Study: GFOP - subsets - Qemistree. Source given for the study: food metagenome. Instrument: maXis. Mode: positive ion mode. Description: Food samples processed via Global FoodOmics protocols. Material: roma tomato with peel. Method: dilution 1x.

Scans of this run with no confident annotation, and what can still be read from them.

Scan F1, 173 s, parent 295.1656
INTENSE (>50%): [175.039,207.065 [C11H11O4+ (loss of C4H12N2)]]
MODERATE (10-50%): [119.048 [C8H7O+],147.043 [C9H7O2+],176.043,208.069]
FAINT (<10%): [91.053,148.049,149.022,175.003,177.039,179.070 [C10H11O3+]]
ID: The ion is C15H23N2O4+.

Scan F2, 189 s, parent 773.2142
INTENSE (>50%): [303.050 [C15H11O7+]]
MODERATE (10-50%): [304.053,465.103 [C21H21O12+]]
FAINT (<10%): [85.029,129.054,305.055,466.107]
ID: Tentatively CC1OC(OCC2OC(Oc3cc(O)c4c(=O)c(OC5OC(CO)C(O)C(O)C5O)c(-c5ccc(O)c(O)c5)oc4c3)C(O)C(O)C2O)C(O)C(O)C1O or a related isomer (C33H40O21, [M+H]+).

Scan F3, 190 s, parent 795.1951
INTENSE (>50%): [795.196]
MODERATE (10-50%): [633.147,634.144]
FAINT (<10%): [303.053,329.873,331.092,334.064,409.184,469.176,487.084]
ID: The ion is C33H40NaO21+.

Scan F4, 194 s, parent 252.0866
INTENSE (>50%): [120.080 [C8H10N+]]
MODERATE (10-50%): [118.066 [C8H8N+],146.059 [C9H8NO+]]
FAINT (<10%): [91.055,103.055 [C8H7+],121.083,128.049 [C9H6N+],147.064,188.071 [C11H10NO2+ (loss of CH2O2 + H2O)],206.081]
ID: Tentatively n-carboxyacetyl-d-phenylalanine, O=C(O)CC(=O)NC(Cc1ccccc1)C(=O)O (C12H13NO5, [M+H]+).
Possible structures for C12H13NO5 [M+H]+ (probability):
n-carboxyacetyl-d-phenylalanine, O=C(O)CC(=O)NC(Cc1ccccc1)C(=O)O (0.52)
none of these (0.48)

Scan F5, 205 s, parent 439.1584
INTENSE (>50%): [439.159 [C19H28NaO10+ (precursor)]]
MODERATE (10-50%): [153.128 [C10H17O+]]
FAINT (<10%): [107.086 [C8H11+],135.116 [C10H15+],191.147,307.111]
ID: Tentative composition C19H28NaO10+. A better scan would help confirm this.

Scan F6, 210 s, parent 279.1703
INTENSE (>50%): [120.080 [C8H10N+]]
MODERATE (10-50%): [86.096 [C5H12N+],103.055 [C8H7+]]
FAINT (<10%): [121.082,166.086 [C9H12NO2+],262.121]
ID: Tentatively H-Phe-Leu-OH, CC(C)CC(NC(=O)C(N)Cc1ccccc1)C(=O)O or a related isomer (C15H22N2O3, [M+H]+).

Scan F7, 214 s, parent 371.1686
INTENSE (>50%): [371.167 [C16H28NaO8+ (precursor)]]
MODERATE (10-50%): [145.027 [C9H5O2+],177.054 [C10H9O3+],271.043 [C9H12NaO8+]]
FAINT (<10%): [227.053 [C8H12NaO6+],272.047,329.118 [C13H22NaO8+ (loss of C3H6)]]
ID: Tentative composition C16H28NaO8+. This ion alone may not settle the call.

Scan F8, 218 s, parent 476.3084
INTENSE (>50%): [123.117 [C9H15+],207.137 [C13H19O2+]]
MODERATE (10-50%): [85.028 [C4H5O2+],125.059 [C7H9O2+],127.039 [C6H7O3+],208.142,225.151 [C16H19N+•],260.113 [C11H18NO6+]]
FAINT (<10%): [87.009,89.059,97.028,105.018 [C3H5O4+],109.027 [C6H5O2+],109.101 [C8H13+],110.075,124.122,133.088,145.048 [C6H9O4+],147.118,149.093,151.078,159.027 [C6H7O5+],189.127 [C13H17O+],217.116,226.150,231.048,286.130,473.207]
ID: The ion is C20H46NO11+. A better scan would help confirm this.

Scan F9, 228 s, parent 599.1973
INTENSE (>50%): [107.049 [C7H7O+],353.102,383.113,395.113,407.113,419.113 [C24H19O7+]]
MODERATE (10-50%): [217.050 [C12H9O4+],235.060 [C12H11O5+],247.060 [C13H11O5+],259.060 [C14H11O5+],277.070 [C14H13O6+],289.070 [C15H13O6+],301.070 [C16H13O6+],329.101 [C18H17O6+],341.102 [C19H17O6+],365.103,377.101,396.115,408.115,413.122,425.124,431.128,443.133,449.124 [C25H21O8+],461.130 [C19H25O13+],467.134 [C25H23O9+],479.134 [C26H23O9+],497.144 [C26H25O10+]]
ID: Tentatively Phloretin + C-Hex, C-Hex, O=C(CCc1ccc(O)cc1)c1c(O)c(C2OC(CO)C(O)C(O)C2O)c(O)c(C2OC(CO)C(O)C(O)C2O)c1O (C27H34O15, [M+H]+).
Possible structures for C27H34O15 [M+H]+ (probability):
Phloretin + C-Hex, C-Hex, O=C(CCc1ccc(O)cc1)c1c(O)c(C2OC(CO)C(O)C(O)C2O)c(O)c(C2OC(CO)C(O)C(O)C2O)c1O (0.52)
O=C(CCc1cc(C2OC(CO)C(O)C(O)C2O)c(O)c(C2OC(CO)C(O)C(O)C2O)c1)c1c(O)cc(O)cc1O (0.03)
none of these (0.45)

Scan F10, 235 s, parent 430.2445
INTENSE (>50%): [216.123 [C10H18NO4+]]
MODERATE (10-50%): [115.039 [C5H7O3+ from *C(=O)CCC(=O)OC],123.115 [C9H15+],159.065 [C7H11O4+ from *CCOC(=O)CCC(=O)OC],217.125,430.243 [C21H36NO8+ (precursor)]]
FAINT (<10%): [84.081,99.044,102.091 [C5H12NO+],109.028,160.069,165.017,179.034,242.137 [C12H20NO4+],298.200]
ID: Likely COC(=O)CCC(=O)OCCN1C(C)(C)CC(OC(=O)CCC(=O)OC)CC1(C)C (C21H35NO8, [M+H]+).
Possible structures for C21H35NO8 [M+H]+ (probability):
COC(=O)CCC(=O)OCCN1C(C)(C)CC(OC(=O)CCC(=O)OC)CC1(C)C (0.78)
none of these (0.22)

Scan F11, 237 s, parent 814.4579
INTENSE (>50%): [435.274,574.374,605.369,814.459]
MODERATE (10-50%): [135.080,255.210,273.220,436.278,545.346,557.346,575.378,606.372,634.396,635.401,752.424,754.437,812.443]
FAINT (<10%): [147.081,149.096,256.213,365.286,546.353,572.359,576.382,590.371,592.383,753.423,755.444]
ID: Losses from the precursor: C2H4O2 to 754.437, C6H12O6 to 634.396.

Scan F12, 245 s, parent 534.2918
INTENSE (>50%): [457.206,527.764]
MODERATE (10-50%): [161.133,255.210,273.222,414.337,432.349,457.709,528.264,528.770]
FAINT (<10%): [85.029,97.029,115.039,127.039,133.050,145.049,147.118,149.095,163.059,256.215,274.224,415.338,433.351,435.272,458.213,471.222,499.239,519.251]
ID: Small ions: 161.133 C12H17+, 115.039 C5H7O3+.

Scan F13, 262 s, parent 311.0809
INTENSE (>50%): [156.077 [C6H10N3O2+ from *Nc1cc(OC)nc(OC)n1]]
MODERATE (10-50%): [92.050 [C6H6N+ from *c1ccc(N)cc1],108.044 [C6H6NO+],154.060 [C6H8N3O2+ from *Nc1cc(OC)nc(OC)n1],156.011 [C6H6NO2S+ from *S(=O)(=O)c1ccc(N)cc1],311.081 [C12H15N4O4S+ (precursor)]]
FAINT (<10%): [110.061,120.055,125.057,127.050 [C5H7N2O2+],141.053,155.069 [C8H11O3+],157.014,157.079,173.057,218.022 [C6H8N3O4S+ from *S(=O)(=O)Nc1cc(OC)nc(OC)n1],230.079,245.104 [C12H13N4O2+ (loss of H2O2S)]]
ID: Likely Sulfadimethoxine, COc1cc(NS(=O)(=O)c2ccc(N)cc2)nc(OC)n1 (C12H14N4O4S, [M+H]+). Likely class: Benzene and substituted derivatives.
Possible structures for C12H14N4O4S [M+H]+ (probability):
Sulfadimethoxine, COc1cc(NS(=O)(=O)c2ccc(N)cc2)nc(OC)n1 (0.79)
sulphamoprine, COc1cc(OC)nc(NS(=O)(=O)c2ccc(N)cc2)n1 (0.09)
Sulfadoxine, COc1ncnc(NS(=O)(=O)c2ccc(N)cc2)c1OC (0.05)
none of these (0.07)

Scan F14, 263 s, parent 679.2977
INTENSE (>50%): [337.119,490.196 [C27H28N3O6+]]
MODERATE (10-50%): [166.087,204.066 [C11H10NO3+],297.123 [C17H17N2O3+],299.138 [C17H19N2O3+],315.136,325.118 [C18H17N2O4+],338.121,357.144 [C19H21N2O5+],450.199,462.206 [C19H32N3O10+],464.219,465.221,491.202,522.223,523.230,647.269 [C34H39N4O9+ (loss of CH4O)],648.269,679.293 [C35H43N4O10+ (precursor)]]
FAINT (<10%): [326.118,327.133 [C18H19N2O4+],369.145 [C20H21N2O5+],449.190,458.169 [C26H24N3O5+],492.205,611.256 [C32H39N2O10+ (loss of C3H4N2)],629.261 [C34H37N4O8+ (loss of CH6O2)]]
ID: Tentatively Hv-NCC-1, COC(=O)C1C(=O)c2c([nH]c(Cc3[nH]c(C=O)c(C)c3CCO)c2C)C1c1[nH]c(CC2NC(=O)C(C(O)CO)=C2C)c(C)c1CCC(=O)O (C35H42N4O10, [M+H]+). Likely class: Tetrapyrroles and derivatives.
Possible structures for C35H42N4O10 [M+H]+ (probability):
Hv-NCC-1, COC(=O)C1C(=O)c2c([nH]c(Cc3[nH]c(C=O)c(C)c3CCO)c2C)C1c1[nH]c(CC2NC(=O)C(C(O)CO)=C2C)c(C)c1CCC(=O)O (0.68)
none of these (0.32)

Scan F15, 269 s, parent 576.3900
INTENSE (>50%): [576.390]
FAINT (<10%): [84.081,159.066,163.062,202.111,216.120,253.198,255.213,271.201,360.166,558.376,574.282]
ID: The ion is C33H54NO7+. A better scan would help confirm this.
